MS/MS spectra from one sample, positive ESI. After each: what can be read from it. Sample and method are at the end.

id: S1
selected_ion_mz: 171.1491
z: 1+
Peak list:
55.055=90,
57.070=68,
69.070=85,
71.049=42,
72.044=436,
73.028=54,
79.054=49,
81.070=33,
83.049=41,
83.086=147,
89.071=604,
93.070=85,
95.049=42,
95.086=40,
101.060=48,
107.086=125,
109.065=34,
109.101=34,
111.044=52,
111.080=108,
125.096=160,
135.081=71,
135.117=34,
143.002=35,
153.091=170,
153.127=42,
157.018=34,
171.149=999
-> Tentatively 3-Cyclohexyl-1,1-dimethylurea, CN(C)C(=O)NC1CCCCC1 (C9H18N2O, [M+H]+). This scan alone may not settle the call. Retention time: 11.2 min.
Possible structures for C9H18N2O [M+H]+ (probability): 3-Cyclohexyl-1,1-dimethylurea, CN(C)C(=O)NC1CCCCC1, p=0.52 | N,N,4,4,6-pentamethyl-5,6-dihydro-1,3-oxazin-2-amine, CC1CC(C)(C)N=C(N(C)C)O1, p=0.03 | none of these, p=0.45
Peaks: 171.149 C9H19N2O+ (precursor) | 125.096 C8H13O+ (CH6N2 lost) | 111.080 C7H11O+ (C2H8N2 lost) | 109.101 C8H13+ (CH6N2O lost) | 107.086 C8H11+ (CH8N2O lost) | 95.086 C7H11+ (C2H8N2O lost) | 93.070 C7H9+ (C2H10N2O lost) | 89.071 C3H9N2O+ (C6H10 lost) | 83.086 C6H11+ (C3H8N2O lost) | 83.049 C5H7O+ (C4H12N2 lost) | 81.070 C6H9+ (C3H10N2O lost) | 79.054 C6H7+ (C3H12N2O lost) | 72.044 C3H6NO+ (C6H13N lost) | 71.049 C4H7O+ | 69.070 C5H9+ | 57.070 C4H9+ | 55.055 C4H7+

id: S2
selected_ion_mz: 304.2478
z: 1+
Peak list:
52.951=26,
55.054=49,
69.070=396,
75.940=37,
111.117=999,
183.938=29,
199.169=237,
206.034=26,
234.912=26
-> Likely 2,2,4-Trimethyl-1,3-pentadienol diisobutyrate, CC(C)C(=O)OCC(C)(C)C(OC(=O)C(C)C)C(C)C or a close isomer (C16H30O4, [M+NH4]+). Retention time: 11.2 min.
Possible structures for C16H30O4 [M+NH4]+ (probability): 2,2,4-Trimethyl-1,3-pentadienol diisobutyrate, CC(C)C(=O)OCC(C)(C)C(OC(=O)C(C)C)C(C)C, p=0.45 | none of these, p=0.55
Peaks: 199.169 C12H23O2+ | 111.117 C8H15+ | 69.070 C5H9+ | 55.054 C4H7+

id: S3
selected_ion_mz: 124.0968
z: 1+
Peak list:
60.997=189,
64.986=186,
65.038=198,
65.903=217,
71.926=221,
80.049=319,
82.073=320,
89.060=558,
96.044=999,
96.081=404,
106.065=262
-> Best ion formula, uncertain: C4H14NO3+. This scan alone may not settle the call. Retention time: 11.2 min.

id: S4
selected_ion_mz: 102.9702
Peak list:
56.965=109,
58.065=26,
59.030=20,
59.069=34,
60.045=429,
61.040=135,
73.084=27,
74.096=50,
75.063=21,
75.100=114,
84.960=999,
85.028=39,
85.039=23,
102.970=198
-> Likely calcium adduct ion: CaC2H2NNa+. Retention time: 11.2 min.

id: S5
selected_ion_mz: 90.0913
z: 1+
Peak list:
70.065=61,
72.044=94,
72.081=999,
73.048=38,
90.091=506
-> Tentatively Dimethylethanolamine, CN(C)CCO or a related isomer (C4H11NO, [M+H]+). Class: Organonitrogen compounds. Retention time: 11.2 min.
Possible structures for C4H11NO [M+H]+ (probability): Dimethylethanolamine, CN(C)CCO, p=0.47 | none of these, p=0.53
Peaks: 90.091 C4H12NO+ (precursor) | 72.081 C4H10N+ (H2O lost)

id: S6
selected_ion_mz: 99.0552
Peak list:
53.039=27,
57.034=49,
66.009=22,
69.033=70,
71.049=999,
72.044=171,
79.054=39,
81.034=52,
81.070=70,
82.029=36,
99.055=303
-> Ion C4H7N2O+, likely [M+H]+ of C4H6N2O; structure open. Retention time: 11.2 min.

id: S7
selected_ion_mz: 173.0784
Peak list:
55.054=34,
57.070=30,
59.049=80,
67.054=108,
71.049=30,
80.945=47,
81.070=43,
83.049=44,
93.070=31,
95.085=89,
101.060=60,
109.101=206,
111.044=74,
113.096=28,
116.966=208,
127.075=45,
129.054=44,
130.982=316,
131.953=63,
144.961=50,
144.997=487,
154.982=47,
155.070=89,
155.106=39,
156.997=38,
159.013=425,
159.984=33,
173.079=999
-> Best ion formula, uncertain: C6H14NaO4+. Much of the strong signal is not assigned to this ion. Retention time: 11.2 min.

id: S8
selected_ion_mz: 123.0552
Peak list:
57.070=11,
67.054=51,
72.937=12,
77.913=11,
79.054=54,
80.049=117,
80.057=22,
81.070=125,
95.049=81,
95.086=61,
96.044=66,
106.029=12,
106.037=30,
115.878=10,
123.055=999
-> Ion C6H7N2O+, likely [M+H]+ of C6H6N2O; structure open. Retention time: 11.2 min.

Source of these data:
Acquired on: Q Exactive HF
Preparation in this study: Reverse phase Acquity HSS T3 column (2.1 x 150 mm, 1.8 um); A water with 0.1% formic acid, B methanol; Q Exactive HF, data dependent MS/MS, positive mode.
Run type: pooled QC
Method: reverse phase, positive mode, data dependent acquisition, Q Exactive HF
Title: Komagataella phaffii metabolites RP MeOH
Keywords: yeast, RP, metabolites
Repository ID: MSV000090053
